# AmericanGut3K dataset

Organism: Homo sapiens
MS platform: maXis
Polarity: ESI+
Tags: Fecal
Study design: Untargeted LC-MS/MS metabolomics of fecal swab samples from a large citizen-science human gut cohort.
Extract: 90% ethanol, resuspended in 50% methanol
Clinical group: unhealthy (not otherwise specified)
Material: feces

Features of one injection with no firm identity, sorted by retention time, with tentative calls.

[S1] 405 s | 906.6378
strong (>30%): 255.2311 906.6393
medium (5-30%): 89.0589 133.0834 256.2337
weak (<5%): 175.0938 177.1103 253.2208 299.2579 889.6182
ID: [2M+NH4]+ of C31H40O2; a weak lead is Menaquinone-4, CC(C)=CCCC(C)=CCCC(C)=CCCC(C)=CCC1=C(C)C(=O)c2ccccc2C1=O or something close to it. This ion alone may not settle the call.

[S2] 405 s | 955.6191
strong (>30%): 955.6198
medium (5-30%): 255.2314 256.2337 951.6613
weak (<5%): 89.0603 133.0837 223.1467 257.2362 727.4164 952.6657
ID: The ion is C46H92NaO18+. This ion alone may not settle the call.

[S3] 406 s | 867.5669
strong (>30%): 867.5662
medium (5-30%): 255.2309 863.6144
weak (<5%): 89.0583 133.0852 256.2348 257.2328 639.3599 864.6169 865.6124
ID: Ion formula probably C42H84NaO16+. This ion alone may not settle the call.

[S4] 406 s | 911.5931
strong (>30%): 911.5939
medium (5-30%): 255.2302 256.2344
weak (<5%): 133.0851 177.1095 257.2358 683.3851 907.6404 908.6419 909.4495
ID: [M+Na]+ of C44H88O17; probably CCCCCCCCCCCCCC(=O)OCCOCCOCCOCCOCCOCCOCCOCCOCCOCCOCCOCCOCCOCCOCCO or a near isomer.

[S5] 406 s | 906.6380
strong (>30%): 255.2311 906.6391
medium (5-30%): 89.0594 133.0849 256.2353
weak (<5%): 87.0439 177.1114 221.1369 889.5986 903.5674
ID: [M+NH4]+ of C44H88O17; probably CCCCCCCCCCCCCC(=O)OCCOCCOCCOCCOCCOCCOCCOCCOCCOCCOCCOCCOCCOCCOCCO or a near isomer. Likely class: Fatty Acyls.
Possible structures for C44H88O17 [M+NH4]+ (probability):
  CCCCCCCCCCCCCC(=O)OCCOCCOCCOCCOCCOCCOCCOCCOCCOCCOCCOCCOCCOCCOCCO, p=78%
  something else, p=22%

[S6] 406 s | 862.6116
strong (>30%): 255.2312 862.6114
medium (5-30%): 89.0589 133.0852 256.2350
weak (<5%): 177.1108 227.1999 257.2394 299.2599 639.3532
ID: Fragments: 255.2312 C16H31O2+, 133.0852 C6H13O3+. [M+NH4]+ of C42H84O16; probably CCCCCCCCCCCCCC(=O)OCCOCCOCCOCCOCCOCCOCCOCCOCCOCCOCCOCCOCCOCCO or a near isomer. Likely class: Fatty Acyls.
Possible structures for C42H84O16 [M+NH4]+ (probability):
  CCCCCCCCCCCCCC(=O)OCCOCCOCCOCCOCCOCCOCCOCCOCCOCCOCCOCCOCCOCCO, p=78%
  something else, p=22%

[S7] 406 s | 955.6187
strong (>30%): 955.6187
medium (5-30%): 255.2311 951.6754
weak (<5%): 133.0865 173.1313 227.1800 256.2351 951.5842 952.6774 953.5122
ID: [M+Na]+ of C46H92O18; a weak lead is CCCCCCCCCCCCCC(=O)OCCOCCOCCOCCOCCOCCOCCOCCOCCOCCOCCOCCOCCOCCOCCOCCO or something close to it. Likely class: Fatty Acyls. This ion alone may not settle the call.

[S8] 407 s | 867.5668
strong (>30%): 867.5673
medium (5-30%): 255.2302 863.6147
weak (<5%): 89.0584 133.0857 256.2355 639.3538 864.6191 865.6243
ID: Ion formula probably C42H84NaO16+. This ion alone may not settle the call.

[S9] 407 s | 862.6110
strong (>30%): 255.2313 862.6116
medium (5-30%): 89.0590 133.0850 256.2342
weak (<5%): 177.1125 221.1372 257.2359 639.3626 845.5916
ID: Fragment formulas: 255.2313 C16H31O2+, 133.0850 C6H13O3+, 89.0590 C4H9O2+. [M+NH4]+ of C42H84O16; probably CCCCCCCCCCCCCC(=O)OCCOCCOCCOCCOCCOCCOCCOCCOCCOCCOCCOCCOCCOCCO or a near isomer. Likely class: Fatty Acyls.
Possible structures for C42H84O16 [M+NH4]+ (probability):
  CCCCCCCCCCCCCC(=O)OCCOCCOCCOCCOCCOCCOCCOCCOCCOCCOCCOCCOCCOCCO, p=78%
  something else, p=22%

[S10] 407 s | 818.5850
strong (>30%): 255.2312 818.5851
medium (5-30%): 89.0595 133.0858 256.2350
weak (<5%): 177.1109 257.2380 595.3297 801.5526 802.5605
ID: Fragment formulas: 255.2312 C16H31O2+, 133.0858 C6H13O3+, 89.0595 C4H9O2+. [M+NH4]+ of C40H80O15; probably CCCCCCCCCCCCCC(=O)OCCOCCOCCOCCOCCOCCOCCOCCOCCOCCOCCOCCOCCO or a near isomer. Likely class: Fatty Acyls.
Possible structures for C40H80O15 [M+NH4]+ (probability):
  CCCCCCCCCCCCCC(=O)OCCOCCOCCOCCOCCOCCOCCOCCOCCOCCOCCOCCOCCO, p=78%
  something else, p=22%

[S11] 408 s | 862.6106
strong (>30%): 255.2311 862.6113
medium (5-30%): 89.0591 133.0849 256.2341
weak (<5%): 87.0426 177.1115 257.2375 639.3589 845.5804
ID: Fragments: 255.2311 C16H31O2+, 133.0849 C6H13O3+, 89.0591 C4H9O2+. [M+NH4]+ of C42H84O16; probably CCCCCCCCCCCCCC(=O)OCCOCCOCCOCCOCCOCCOCCOCCOCCOCCOCCOCCOCCOCCO or a near isomer. Likely class: Fatty Acyls.
Possible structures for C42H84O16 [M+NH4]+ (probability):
  CCCCCCCCCCCCCC(=O)OCCOCCOCCOCCOCCOCCOCCOCCOCCOCCOCCOCCOCCOCCO, p=78%
  something else, p=22%

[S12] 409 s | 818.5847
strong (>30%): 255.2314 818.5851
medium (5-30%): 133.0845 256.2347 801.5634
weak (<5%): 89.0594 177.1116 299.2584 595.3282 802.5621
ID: Peaks explained: 255.2314 C16H31O2+, 177.1116 C8H17O4+, 89.0594 C4H9O2+. [M+NH4]+ of C40H80O15; probably CCCCCCCCCCCCCC(=O)OCCOCCOCCOCCOCCOCCOCCOCCOCCOCCOCCOCCOCCO or a near isomer. Likely class: Fatty Acyls.
Possible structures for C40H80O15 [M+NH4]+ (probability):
  CCCCCCCCCCCCCC(=O)OCCOCCOCCOCCOCCOCCOCCOCCOCCOCCOCCOCCOCCO, p=78%
  something else, p=22%

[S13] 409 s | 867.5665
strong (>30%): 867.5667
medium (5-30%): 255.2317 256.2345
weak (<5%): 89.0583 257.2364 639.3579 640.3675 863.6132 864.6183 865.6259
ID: Ion formula probably C42H84NaO16+. This ion alone may not settle the call.

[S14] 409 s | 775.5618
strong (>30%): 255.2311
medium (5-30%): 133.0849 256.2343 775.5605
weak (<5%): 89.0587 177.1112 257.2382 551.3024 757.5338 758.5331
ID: Ion formula probably C39H81O14+. What was isolated is the M+2 isotope of that ion.

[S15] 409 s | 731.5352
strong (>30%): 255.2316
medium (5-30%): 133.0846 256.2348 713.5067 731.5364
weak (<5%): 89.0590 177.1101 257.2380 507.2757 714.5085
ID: Ion formula probably C37H77O13+. What was isolated is the M+2 isotope of that ion.

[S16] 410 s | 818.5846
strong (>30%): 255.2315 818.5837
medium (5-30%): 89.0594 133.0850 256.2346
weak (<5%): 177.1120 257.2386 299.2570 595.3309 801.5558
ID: Peaks explained: 255.2315 C16H31O2+, 133.0850 C6H13O3+. [M+NH4]+ of C40H80O15; probably CCCCCCCCCCCCCC(=O)OCCOCCOCCOCCOCCOCCOCCOCCOCCOCCOCCOCCOCCO or a near isomer. Likely class: Fatty Acyls.
Possible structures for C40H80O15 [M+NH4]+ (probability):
  CCCCCCCCCCCCCC(=O)OCCOCCOCCOCCOCCOCCOCCOCCOCCOCCOCCOCCOCCO, p=78%
  something else, p=22%

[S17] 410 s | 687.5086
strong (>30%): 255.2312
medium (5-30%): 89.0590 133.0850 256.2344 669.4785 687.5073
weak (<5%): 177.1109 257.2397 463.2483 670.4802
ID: Ion formula probably C35H73O12+. What was isolated is the M+2 isotope of that ion.

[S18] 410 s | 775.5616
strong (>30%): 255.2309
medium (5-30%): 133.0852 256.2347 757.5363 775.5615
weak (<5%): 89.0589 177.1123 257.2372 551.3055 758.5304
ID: Ion formula probably C39H81O14+. What was isolated is the M+2 isotope of that ion.

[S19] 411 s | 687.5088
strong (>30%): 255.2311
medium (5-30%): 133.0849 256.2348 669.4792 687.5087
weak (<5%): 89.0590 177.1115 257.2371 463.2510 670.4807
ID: Ion C35H73O12+, likely [M+H]+ of C35H72O12; structure open. Likely class: Organooxygen compounds. What was isolated is the M+2 isotope of that ion.

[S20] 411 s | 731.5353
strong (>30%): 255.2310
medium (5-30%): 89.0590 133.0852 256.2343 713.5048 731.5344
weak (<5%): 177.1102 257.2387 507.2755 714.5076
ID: Ion formula probably C37H77O13+. What was isolated is the M+2 isotope of that ion.

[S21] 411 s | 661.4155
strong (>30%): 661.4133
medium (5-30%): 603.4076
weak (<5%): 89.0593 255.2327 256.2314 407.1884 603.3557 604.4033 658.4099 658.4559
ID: Ion C32H62NaO12+, likely [M+Na]+ of C32H62O12; structure open. This scan alone may not settle the call.
Possible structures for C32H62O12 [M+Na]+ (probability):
  CCCCCCCCCCCCCC(=O)OCCOCCOCCOCCOCCOCCOCCOCCOCC(=O)O (in silico), p=19%
  something else, p=81%

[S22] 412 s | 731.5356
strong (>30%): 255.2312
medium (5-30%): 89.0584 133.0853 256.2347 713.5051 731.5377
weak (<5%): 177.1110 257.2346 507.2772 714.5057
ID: Ion formula probably C37H77O13+. What was isolated is the M+2 isotope of that ion.

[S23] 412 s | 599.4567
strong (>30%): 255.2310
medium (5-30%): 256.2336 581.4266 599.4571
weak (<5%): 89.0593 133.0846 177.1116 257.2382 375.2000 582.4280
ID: Ion formula probably C31H65O10+. What was isolated is the M+2 isotope of that ion.

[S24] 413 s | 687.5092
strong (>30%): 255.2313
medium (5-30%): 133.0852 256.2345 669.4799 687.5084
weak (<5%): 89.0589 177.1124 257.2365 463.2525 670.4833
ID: Ion formula probably C35H73O12+. Likely class: Organooxygen compounds. What was isolated is the M+2 isotope of that ion.

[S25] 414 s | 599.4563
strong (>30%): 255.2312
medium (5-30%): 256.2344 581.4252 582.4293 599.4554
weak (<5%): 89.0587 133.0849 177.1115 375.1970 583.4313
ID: Ion formula probably C31H65O10+. What was isolated is the M+2 isotope of that ion.

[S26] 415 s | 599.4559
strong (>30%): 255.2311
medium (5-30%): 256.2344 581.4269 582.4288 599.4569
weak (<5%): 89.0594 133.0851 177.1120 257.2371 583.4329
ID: Ion formula probably C31H65O10+. What was isolated is the M+2 isotope of that ion.

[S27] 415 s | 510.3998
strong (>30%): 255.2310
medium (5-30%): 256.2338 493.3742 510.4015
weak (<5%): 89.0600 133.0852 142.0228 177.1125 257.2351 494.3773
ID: Neutral losses: NH3 to 493.3742. Main product ions: 493.3742 C26H53O8+, 255.2310 C16H31O2+. [M+NH4]+ of C26H52O8; a weak lead is CCCCCCCCCCCCCC(=O)OCCOCCOCCOCCOCCOCCO or something close to it. Likely class: Fatty Acyls.
Possible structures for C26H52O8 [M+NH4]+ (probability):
  CCCCCCCCCCCCCC(=O)OCCOCCOCCOCCOCCOCCO, p=60%
  something else, p=40%

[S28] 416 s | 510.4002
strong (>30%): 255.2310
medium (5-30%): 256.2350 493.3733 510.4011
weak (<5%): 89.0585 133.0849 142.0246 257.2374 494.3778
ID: Neutral losses: NH3 to 493.3733. Assigned ions: 493.3733 C26H53O8+, 255.2310 C16H31O2+. [M+NH4]+ of C26H52O8; a weak lead is CCCCCCCCCCCCCC(=O)OCCOCCOCCOCCOCCOCCO or something close to it. Likely class: Fatty Acyls.
Possible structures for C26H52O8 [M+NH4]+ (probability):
  CCCCCCCCCCCCCC(=O)OCCOCCOCCOCCOCCOCCO, p=60%
  something else, p=40%

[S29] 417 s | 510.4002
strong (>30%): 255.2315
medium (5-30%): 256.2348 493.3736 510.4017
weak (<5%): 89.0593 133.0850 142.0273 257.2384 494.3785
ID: Neutral losses: NH3 to 493.3736. Peaks explained: 493.3736 C26H53O8+, 255.2315 C16H31O2+. [M+NH4]+ of C26H52O8; a weak lead is CCCCCCCCCCCCCC(=O)OCCOCCOCCOCCOCCOCCO or something close to it. Likely class: Fatty Acyls.
Possible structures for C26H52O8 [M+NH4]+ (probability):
  CCCCCCCCCCCCCC(=O)OCCOCCOCCOCCOCCOCCO, p=60%
  something else, p=40%

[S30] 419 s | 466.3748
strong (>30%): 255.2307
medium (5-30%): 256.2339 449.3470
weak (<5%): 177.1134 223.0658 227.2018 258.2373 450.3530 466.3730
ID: Neutral losses: NH3 to 449.3470. Fragment formulas: 449.3470 C24H49O7+, 255.2307 C16H31O2+. [M+NH4]+ of C24H48O7; a weak lead is CCCCCCCCCCCCCC(=O)OCCOCCOCCOCCOCCO or something close to it. Likely class: Fatty Acyls.
Possible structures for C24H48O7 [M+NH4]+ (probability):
  CCCCCCCCCCCCCC(=O)OCCOCCOCCOCCOCCO, p=67%
  something else, p=33%

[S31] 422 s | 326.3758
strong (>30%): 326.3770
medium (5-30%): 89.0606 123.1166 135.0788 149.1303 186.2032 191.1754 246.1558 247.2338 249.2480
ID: Ion formula probably C22H48N+. This scan alone may not settle the call.

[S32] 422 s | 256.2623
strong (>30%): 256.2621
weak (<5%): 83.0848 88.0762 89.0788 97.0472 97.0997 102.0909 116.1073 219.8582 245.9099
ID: Fragments: 116.1073 C6H14NO+, 102.0909 C5H12NO+, 88.0762 C4H10NO+, 83.0848 C6H11+. Ion C16H34NO+, likely [M+H]+ of C16H33NO; structure open.

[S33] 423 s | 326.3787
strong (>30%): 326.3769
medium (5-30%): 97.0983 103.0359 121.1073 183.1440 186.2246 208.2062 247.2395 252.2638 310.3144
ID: Ion formula probably C22H48N+. This scan alone may not settle the call.

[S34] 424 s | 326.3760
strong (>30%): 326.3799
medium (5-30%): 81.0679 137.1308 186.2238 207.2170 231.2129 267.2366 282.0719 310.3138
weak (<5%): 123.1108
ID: Ion formula probably C22H48N+. This scan alone may not settle the call.
